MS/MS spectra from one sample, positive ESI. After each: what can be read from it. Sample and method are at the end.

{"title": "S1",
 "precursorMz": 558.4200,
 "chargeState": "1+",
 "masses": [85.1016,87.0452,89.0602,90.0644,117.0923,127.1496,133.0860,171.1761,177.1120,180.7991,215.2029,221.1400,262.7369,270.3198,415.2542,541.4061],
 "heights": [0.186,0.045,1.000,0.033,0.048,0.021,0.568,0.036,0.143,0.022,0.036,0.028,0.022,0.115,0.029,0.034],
 "ion": ["C6H13+","C4H7O2+","C4H9O2+","","C6H13O2+","","C6H13O3+","","C8H17O4+","","","","","","",""]}
-> Tentatively CCCCCCCCCOCCOCCOCCOCCOCCOCCOCCOCCOCCO (C27H56O10, [M+NH4]+). Likely class: Organooxygen compounds. Observed at 5.7 min.
Candidates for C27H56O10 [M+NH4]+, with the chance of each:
  CCCCCCCCCOCCOCCOCCOCCOCCOCCOCCOCCOCCO 69%
  not listed 31%

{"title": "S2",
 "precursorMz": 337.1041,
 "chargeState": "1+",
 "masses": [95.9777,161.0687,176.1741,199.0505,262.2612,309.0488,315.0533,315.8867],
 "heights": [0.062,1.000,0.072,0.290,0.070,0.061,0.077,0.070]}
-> Ranked ion formulas (unconfirmed): C15H17N2O7+ (49% of fragment height). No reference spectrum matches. Observed at 2.4 min.

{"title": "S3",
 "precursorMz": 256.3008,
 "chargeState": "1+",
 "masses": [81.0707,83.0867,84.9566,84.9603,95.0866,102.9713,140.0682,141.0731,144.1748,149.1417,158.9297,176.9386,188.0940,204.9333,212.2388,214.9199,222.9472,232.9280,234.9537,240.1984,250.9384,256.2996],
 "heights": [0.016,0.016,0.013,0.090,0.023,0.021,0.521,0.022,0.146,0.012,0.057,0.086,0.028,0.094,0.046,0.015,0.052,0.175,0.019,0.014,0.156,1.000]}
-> Tentative composition C17H38N+. The call may need more than this one scan. Observed at 4.4 min.

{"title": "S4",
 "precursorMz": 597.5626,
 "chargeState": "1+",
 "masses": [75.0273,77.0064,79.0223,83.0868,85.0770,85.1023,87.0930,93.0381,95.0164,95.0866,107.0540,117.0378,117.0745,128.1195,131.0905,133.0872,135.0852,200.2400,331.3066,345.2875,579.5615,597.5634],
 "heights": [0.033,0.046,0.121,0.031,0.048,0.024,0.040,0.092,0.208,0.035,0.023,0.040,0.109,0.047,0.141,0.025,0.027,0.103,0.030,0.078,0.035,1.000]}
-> Ranked ion formulas (unconfirmed): C38H77O2S+ (76% of fragment height). If right, neutral C38H76O2S, [M+H]+. Assuming C38H77O2S+: main product ions: 579.5615 C38H75OS+, 331.3066 C20H43OS+, 135.0852 C6H15OS+, 131.0905 C7H15S+, 117.0745 C6H13S+, 117.0378 C5H9OS+, 107.0540 C4H11OS+, 95.0866 C7H11+, 95.0164 C2H7O2S+, 93.0381 C3H9OS+, 85.1023 C6H13+, 83.0868 C6H11+, 79.0223 C2H7OS+, 77.0064 C2H5OS+, 75.0273 C3H7S+. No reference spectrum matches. Observed at 8.9 min.

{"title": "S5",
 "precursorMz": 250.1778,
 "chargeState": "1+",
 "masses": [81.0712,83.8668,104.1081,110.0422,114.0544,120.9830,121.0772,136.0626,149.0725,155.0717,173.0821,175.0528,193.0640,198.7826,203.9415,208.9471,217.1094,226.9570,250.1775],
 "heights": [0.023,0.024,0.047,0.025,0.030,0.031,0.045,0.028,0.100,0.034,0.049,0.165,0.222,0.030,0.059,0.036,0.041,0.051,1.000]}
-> Low-mass fragments fit 104.1081 C5H14NO+, 81.0712 C6H9+. Often a marker: 104.1081 (choline); isomers are possible. No confident formula. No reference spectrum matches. Observed at 4.5 min.

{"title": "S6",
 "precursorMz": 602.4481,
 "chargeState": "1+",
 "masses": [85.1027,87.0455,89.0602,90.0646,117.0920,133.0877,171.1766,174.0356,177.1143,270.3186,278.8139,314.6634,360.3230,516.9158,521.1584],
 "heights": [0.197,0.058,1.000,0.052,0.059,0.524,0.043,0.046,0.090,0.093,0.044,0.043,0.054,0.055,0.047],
 "ion": ["C6H13+","C4H7O2+","C4H9O2+","","C6H13O2+","C6H13O3+","C11H23O+","","C8H17O4+","C18H40N+","","","","",""]}
-> Tentatively CCCCCCCCCOCCOCCOCCOCCOCCOCCOCCOCCOCCOCCO (C29H60O11, [M+NH4]+). Observed at 5.7 min.
Candidates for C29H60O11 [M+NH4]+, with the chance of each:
  CCCCCCCCCOCCOCCOCCOCCOCCOCCOCCOCCOCCOCCO 56%
  not listed 44%

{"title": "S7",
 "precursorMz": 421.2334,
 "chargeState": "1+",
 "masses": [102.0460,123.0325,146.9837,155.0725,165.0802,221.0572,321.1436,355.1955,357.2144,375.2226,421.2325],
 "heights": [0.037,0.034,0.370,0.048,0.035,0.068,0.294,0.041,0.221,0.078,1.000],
 "ion": ["","","","C8H11O3+","","","C12H27NaO6P+","","C17H35NaO4P+ loss of CH2O2 + H2O","","C18H39NaO7P+ precursor"]}
-> Likely Tri(butoxyethyl)phosphate, CCCCOCCOP(=O)(OCCOCCCC)OCCOCCCC (C18H39O7P, [M+Na]+). Likely class: Organic phosphoric acids and derivatives. Observed at 6.4 min.
Candidates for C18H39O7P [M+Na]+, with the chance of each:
  Tri(butoxyethyl)phosphate, CCCCOCCOP(=O)(OCCOCCCC)OCCOCCCC 85%
  tris[2-(2-methylpropoxy)ethyl] phosphate, CC(C)COCCOP(=O)(OCCOCC(C)C)OCCOCC(C)C 4%
  not listed 11%

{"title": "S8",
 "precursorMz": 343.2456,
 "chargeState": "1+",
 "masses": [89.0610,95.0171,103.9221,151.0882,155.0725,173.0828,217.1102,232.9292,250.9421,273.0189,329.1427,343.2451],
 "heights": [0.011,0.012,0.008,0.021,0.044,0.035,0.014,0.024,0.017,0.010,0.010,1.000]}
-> Composition C17H36NaO5+; not identified further. This ion alone may not settle the call. Observed at 5.7 min.

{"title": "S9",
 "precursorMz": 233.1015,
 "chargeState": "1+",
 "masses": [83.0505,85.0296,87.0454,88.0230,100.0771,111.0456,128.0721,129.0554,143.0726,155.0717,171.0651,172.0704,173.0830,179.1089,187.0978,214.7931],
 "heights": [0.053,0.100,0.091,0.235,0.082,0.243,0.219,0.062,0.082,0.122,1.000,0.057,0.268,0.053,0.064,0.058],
 "ion": ["C5H7O+","C4H5O2+","C4H7O2+","","","C6H7O2+","","C6H9O3+","","C8H11O3+ loss of C2H6O3","C8H11O4+ loss of C2H6O2","","C8H13O4+ loss of C2H4O2","","C9H15O4+ loss of CH2O2",""]}
-> Tentative composition C10H17O6+. Observed at 0.1 min.

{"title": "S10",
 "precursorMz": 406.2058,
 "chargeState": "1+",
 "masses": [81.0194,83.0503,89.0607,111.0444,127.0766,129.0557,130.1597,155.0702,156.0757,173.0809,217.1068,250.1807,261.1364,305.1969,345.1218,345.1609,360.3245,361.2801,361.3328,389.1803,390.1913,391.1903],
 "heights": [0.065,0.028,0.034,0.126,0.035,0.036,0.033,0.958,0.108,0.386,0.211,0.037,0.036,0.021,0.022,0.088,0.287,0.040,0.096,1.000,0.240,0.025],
 "ion": ["CH5O4+","","","C6H7O2+","","","","C8H11O3+","","C8H13O4+","C10H17O5+","","","","","","","","","C18H29O9+ loss of NH3","",""]}
-> Tentatively 1,4,7,14,17-pentaoxacyclotricosane-8,13,18,23-tetrone, O=C1CCCCC(=O)OCCOC(=O)CCCCC(=O)OCCOCCO1 or a related isomer (C18H28O9, [M+NH4]+). Likely class: Carboxylic acids and derivatives. Observed at 8.4 min.
Candidates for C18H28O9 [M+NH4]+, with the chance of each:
  1,4,7,14,17-pentaoxacyclotricosane-8,13,18,23-tetrone, O=C1CCCCC(=O)OCCOC(=O)CCCCC(=O)OCCOCCO1 37%
  not listed 63%

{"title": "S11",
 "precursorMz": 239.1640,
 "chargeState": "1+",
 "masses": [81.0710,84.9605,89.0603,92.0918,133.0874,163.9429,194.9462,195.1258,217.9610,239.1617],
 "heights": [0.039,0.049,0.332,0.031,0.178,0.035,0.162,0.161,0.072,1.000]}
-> Low-mass fragments fit 89.0603 C4H9O2+, 81.0710 C6H9+. Often a marker: 89.0603 (polyethylene glycol unit); isomers are possible. No confident formula. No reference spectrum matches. Observed at 3.2 min.

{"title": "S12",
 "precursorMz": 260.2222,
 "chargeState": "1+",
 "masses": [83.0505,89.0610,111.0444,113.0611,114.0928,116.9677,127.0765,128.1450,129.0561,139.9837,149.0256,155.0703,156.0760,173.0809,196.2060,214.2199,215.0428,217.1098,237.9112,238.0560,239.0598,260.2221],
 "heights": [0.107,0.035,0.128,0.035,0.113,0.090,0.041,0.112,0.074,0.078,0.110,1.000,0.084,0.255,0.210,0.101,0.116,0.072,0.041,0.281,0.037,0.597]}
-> Ion C14H30NO3+, likely [M+H]+ of C14H29NO3; structure open. Some main peaks are unassigned, so the spectrum may be mixed. Observed at 3.3 min.

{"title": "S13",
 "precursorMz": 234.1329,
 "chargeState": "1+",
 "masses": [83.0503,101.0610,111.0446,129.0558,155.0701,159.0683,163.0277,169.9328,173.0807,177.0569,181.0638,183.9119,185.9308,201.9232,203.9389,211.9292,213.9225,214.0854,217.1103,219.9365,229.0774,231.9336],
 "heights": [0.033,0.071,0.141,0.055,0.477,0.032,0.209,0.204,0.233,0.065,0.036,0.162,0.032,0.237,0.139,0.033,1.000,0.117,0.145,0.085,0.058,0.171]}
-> Tentative composition C10H20NO5+. Some main peaks are unassigned, so the spectrum may be mixed. Observed at 1.7 min.

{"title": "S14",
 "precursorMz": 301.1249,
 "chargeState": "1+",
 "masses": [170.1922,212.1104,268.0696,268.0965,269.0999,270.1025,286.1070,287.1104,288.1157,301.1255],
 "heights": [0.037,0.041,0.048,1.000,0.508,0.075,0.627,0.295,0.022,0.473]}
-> Tentative composition C17H18NO4+. The selected precursor is its M+1 isotope peak. Observed at 4.6 min.

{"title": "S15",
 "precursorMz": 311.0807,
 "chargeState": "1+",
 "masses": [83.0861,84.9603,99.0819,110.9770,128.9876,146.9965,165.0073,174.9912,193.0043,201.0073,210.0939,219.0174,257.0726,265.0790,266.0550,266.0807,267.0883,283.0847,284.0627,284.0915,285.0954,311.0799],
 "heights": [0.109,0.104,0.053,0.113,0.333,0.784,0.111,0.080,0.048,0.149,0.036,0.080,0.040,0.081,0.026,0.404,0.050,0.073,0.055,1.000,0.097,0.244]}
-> Reads as metal adduct ion. Observed at 5.2 min.

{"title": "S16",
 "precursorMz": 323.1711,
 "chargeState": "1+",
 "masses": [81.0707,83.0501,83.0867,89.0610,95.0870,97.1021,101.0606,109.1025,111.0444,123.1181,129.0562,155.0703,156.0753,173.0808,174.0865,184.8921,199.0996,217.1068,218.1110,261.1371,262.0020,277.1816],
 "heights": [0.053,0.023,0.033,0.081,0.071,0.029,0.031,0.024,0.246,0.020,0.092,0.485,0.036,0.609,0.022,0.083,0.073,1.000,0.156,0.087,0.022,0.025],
 "ion": ["C6H9+","","","C4H9O2+","C7H11+","","","","C6H7O2+","","C6H9O3+","C8H11O3+","","C8H13O4+","","","","C10H17O5+","","C12H21O6+ loss of C2H6O2","",""]}
-> Composition C14H27O8+; not identified further. Likely class: Fatty Acyls. A better scan would help confirm this. Observed at 8.1 min.

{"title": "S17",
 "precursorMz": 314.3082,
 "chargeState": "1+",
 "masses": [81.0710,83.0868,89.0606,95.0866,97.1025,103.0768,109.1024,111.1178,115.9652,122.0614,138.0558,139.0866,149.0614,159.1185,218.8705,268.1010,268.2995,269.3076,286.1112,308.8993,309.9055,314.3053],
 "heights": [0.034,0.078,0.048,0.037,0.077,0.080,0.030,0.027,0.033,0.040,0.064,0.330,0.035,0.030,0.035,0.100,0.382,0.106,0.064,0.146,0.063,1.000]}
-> Tentative composition C19H40NO2+. This ion alone may not settle the call. Observed at 8.1 min.

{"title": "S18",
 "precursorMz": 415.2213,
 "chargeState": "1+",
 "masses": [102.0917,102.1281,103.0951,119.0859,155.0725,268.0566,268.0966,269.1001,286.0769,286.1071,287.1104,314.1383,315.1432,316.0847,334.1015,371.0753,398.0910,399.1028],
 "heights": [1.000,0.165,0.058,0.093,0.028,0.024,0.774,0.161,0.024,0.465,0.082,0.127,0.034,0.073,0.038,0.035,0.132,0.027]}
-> Low-mass fragments fit 102.1281 C6H16N+. Ranked ion formulas (unconfirmed): C23H31N2O5+ (71% of fragment height). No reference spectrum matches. Observed at 5.1 min.

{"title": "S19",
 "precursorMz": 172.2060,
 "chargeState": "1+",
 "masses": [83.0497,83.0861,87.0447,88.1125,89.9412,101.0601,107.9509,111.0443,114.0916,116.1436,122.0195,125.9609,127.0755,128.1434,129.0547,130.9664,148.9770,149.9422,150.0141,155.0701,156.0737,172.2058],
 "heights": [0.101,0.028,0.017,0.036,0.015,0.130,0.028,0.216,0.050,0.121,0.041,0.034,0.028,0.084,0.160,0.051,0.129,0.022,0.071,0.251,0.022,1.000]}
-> Tentative composition C11H26N+. The call may need more than this one scan. Observed at 3.0 min.

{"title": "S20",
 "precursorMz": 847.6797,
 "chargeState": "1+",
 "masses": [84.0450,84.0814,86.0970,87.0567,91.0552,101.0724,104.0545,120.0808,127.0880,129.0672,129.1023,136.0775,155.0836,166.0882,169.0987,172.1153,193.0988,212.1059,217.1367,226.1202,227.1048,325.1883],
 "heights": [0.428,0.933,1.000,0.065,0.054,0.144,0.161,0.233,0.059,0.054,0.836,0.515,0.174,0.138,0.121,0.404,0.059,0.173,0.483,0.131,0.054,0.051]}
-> Low-mass fragments fit 101.0724 C4H9N2O+, 91.0552 C7H7+, 87.0567 C3H7N2O+, 86.0970 C5H12N+, 84.0814 C5H10N+, 84.0450 C4H6NO+. Often a marker: 86.0970 (leucine or isoleucine immonium), 84.0814 (lysine or pipecolate immonium), 84.0450 (glutamate or glutamine fragment); isomers are possible. No confident formula. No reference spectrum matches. Observed at 3.9 min.

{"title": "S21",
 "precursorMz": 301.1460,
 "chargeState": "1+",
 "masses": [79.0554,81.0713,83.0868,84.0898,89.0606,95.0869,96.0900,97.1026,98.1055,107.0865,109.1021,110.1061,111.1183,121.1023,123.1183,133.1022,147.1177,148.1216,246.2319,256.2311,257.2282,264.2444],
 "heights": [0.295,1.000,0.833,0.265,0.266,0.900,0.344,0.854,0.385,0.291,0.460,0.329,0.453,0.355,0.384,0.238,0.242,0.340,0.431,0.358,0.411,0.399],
 "ion": ["C6H7+","C6H9+","C6H11+","","","C7H11+","","C7H13+","","C8H11+","C8H13+","","C8H15+","C9H13+","C9H15+","C10H13+","C11H15+","","","","",""]}
-> Tentative composition C18H21O4+. A better scan would help confirm this. Observed at 7.2 min.

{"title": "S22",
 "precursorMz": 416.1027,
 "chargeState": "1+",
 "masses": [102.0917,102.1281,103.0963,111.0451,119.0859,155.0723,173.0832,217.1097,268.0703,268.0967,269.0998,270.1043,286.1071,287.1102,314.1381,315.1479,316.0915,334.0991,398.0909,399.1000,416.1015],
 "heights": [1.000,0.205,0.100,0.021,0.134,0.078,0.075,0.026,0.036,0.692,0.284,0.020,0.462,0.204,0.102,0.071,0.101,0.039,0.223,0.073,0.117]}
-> Neutral losses: H2O to 398.0909. Low-mass fragments fit 102.1281 C6H16N+. No confident formula. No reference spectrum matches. Observed at 5.2 min.

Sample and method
Instrument: Q Exactive
Preparation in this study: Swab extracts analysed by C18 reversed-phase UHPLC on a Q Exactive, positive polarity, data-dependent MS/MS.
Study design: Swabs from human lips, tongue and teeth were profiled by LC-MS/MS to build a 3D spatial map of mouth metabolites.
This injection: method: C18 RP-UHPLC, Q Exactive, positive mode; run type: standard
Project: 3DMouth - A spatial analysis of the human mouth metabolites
